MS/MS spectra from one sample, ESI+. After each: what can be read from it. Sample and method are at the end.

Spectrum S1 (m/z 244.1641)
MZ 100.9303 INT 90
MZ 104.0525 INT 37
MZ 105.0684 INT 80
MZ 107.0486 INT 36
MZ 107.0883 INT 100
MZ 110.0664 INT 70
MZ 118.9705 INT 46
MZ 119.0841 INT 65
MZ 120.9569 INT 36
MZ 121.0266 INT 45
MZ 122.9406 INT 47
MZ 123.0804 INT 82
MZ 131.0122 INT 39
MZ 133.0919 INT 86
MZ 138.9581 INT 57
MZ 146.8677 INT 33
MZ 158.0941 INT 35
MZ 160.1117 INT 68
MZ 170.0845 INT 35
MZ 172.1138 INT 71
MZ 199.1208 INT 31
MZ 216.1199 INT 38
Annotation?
Unassigned. RT 23.5 min.

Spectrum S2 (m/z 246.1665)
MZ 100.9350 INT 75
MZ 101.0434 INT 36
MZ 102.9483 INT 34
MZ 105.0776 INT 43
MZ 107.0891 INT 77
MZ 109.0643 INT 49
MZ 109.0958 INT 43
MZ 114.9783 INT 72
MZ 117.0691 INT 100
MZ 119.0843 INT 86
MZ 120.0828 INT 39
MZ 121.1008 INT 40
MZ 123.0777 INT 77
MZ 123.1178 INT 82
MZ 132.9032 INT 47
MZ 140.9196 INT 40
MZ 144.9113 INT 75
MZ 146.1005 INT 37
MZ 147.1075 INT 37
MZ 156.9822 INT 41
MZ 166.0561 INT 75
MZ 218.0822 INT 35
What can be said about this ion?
Small ions: 123.1178 C9H15+. RT 23.5 min.

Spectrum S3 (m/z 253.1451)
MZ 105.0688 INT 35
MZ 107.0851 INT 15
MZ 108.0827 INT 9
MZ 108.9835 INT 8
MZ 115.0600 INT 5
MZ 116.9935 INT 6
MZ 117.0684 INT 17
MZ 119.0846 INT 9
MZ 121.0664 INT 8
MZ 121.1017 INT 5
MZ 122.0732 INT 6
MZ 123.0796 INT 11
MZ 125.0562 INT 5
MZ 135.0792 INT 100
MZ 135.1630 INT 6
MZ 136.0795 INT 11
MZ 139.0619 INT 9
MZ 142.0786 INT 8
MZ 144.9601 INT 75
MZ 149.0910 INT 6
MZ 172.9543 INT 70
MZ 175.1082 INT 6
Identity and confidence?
Small ions: 107.0851 C8H11+. RT 23.6 min.

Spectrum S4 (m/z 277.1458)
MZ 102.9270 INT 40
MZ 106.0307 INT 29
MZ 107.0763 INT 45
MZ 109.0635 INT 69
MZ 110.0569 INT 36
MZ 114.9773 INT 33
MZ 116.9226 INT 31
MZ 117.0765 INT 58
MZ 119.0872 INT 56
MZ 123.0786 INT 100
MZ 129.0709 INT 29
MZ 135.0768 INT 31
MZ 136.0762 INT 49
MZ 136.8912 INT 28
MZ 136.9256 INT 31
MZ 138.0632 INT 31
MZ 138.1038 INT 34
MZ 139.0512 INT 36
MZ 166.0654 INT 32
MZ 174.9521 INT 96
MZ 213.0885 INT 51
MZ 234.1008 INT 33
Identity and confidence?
Small ions: 129.0709 C10H9+. RT 23.7 min.

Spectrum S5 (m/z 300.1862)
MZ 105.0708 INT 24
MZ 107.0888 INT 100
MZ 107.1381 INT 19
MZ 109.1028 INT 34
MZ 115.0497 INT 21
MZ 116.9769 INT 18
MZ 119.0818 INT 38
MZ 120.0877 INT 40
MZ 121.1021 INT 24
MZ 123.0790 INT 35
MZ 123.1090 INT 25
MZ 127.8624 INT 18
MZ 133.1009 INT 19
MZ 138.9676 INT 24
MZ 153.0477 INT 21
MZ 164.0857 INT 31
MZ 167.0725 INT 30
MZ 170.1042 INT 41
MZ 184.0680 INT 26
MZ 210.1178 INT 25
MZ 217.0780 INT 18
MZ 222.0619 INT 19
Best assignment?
Small ions: 121.1021 C9H13+, 105.0708 C8H9+. RT 23.7 min.

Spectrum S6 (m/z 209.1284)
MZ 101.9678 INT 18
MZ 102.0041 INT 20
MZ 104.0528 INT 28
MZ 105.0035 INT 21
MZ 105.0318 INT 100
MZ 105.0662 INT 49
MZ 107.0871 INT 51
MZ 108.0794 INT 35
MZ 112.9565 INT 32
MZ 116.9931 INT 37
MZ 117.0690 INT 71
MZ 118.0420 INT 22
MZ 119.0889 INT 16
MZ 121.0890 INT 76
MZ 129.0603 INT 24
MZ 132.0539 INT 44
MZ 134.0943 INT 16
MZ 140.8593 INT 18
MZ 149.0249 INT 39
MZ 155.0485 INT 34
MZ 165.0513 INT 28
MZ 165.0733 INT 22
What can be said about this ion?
Tentative composition C11H17N2O2+. Some main peaks are unassigned, so the spectrum may be mixed. RT 23.8 min.

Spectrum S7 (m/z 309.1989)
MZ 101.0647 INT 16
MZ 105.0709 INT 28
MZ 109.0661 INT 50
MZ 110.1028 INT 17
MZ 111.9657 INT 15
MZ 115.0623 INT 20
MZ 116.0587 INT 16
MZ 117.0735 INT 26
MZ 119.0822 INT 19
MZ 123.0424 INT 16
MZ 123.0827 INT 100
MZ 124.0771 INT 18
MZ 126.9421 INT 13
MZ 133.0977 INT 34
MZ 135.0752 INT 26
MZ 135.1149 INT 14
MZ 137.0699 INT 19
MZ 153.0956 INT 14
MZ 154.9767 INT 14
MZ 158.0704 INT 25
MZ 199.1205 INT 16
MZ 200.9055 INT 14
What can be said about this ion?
Small ions: 109.0661 C7H9O+, 105.0709 C8H9+. RT 23.8 min.

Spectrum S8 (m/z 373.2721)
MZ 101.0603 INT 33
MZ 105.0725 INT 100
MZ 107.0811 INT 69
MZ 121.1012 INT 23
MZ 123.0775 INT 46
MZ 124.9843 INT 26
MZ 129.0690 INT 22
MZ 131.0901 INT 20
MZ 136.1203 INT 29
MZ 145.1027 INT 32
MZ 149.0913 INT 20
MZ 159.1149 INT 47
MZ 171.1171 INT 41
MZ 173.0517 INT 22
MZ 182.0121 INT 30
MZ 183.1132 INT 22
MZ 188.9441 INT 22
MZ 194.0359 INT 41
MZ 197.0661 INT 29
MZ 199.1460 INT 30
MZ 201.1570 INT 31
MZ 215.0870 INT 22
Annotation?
Tentative composition C24H37O3+. This scan alone may not settle the call. Some main peaks are unassigned, so the spectrum may be mixed. RT 23.8 min.

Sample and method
Listed for the study as a whole: rat, mouse
Instrument: 6530 QTOF/MS
Preparation in this study: Plasma samples from orally dosed animals analysed by LC-MS/MS on an Agilent 6530 QTOF.
Time: 4 h
Material: plasma
Project: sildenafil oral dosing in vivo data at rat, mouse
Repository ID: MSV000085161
